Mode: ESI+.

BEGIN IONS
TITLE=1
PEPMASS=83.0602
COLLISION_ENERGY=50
83.0603 23 precursor
42.0338 100 C2H4N+ loss of C2H3N
40.3786 3
END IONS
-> Ion formula C4H7N2+; adduct and structure open. This scan alone may not settle the call. Confidence 0.98. RT 9.9 min.

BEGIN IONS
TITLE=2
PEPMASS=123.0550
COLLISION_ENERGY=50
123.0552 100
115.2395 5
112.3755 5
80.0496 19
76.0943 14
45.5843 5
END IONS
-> Ion formula C6H7N2O+; adduct and structure open. This scan alone may not settle the call. RT 9.9 min.

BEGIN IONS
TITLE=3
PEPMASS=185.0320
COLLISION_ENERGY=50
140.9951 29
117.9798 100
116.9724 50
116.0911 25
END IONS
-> Reads as inorganic or metal-containing ion. This scan alone may not settle the call. Confidence 0.78. RT 9.9 min.

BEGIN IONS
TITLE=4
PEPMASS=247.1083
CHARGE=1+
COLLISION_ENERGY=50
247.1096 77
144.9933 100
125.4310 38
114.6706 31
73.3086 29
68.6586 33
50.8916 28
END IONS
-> Ion formula C8H20N2NaO3S+; adduct and structure open. Another ion of the same compound would help confirm this. RT 10.0 min.

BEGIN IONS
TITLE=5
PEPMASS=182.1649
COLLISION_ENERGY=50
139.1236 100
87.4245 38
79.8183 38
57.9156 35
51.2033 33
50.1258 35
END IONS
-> Ion formula C10H20N3+; adduct and structure open. This scan alone may not settle the call. Some main peaks are unassigned, so the spectrum may be mixed. RT 10.0 min.

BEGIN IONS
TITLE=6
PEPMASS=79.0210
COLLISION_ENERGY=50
79.0211 100 precursor
63.9978 25
62.7862 8
61.0107 11 C2H5S+ loss of H2O
48.3434 9
END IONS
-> [M+H]+ of C2H6OS: Dimethyl sulfoxide, C[S+](C)[O-]. Confidence 0.90. RT 9.9 min.
Ranked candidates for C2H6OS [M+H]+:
Dimethyl sulfoxide, C[S+](C)[O-] 90%
other 10%

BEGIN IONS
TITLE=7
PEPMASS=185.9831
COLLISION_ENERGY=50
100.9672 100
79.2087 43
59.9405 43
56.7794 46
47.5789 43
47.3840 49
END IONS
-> Reads as inorganic or metal-containing ion. This scan alone may not settle the call. Confidence 0.78. The spectrum may be mixed. RT 10.0 min.

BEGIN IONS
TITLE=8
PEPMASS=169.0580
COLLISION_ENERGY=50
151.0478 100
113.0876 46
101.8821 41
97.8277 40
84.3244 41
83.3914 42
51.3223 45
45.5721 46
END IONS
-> Ion formula C5H10N2NaO3+; adduct and structure open. This scan alone may not settle the call. Some main peaks are unassigned, so the spectrum may be mixed. RT 9.9 min.

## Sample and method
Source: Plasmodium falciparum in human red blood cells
Mass spectrometer: Thermo Orbitrap Exploris 240
This injection: dose: 41 µM; strain: PfD7-GFP; time: 12 h; material: red blood cells; health: infected; chromatography: HILIC; Atlantis Premier BEH Z-HILIC (100 x 2.1mm, 1.7um)
Data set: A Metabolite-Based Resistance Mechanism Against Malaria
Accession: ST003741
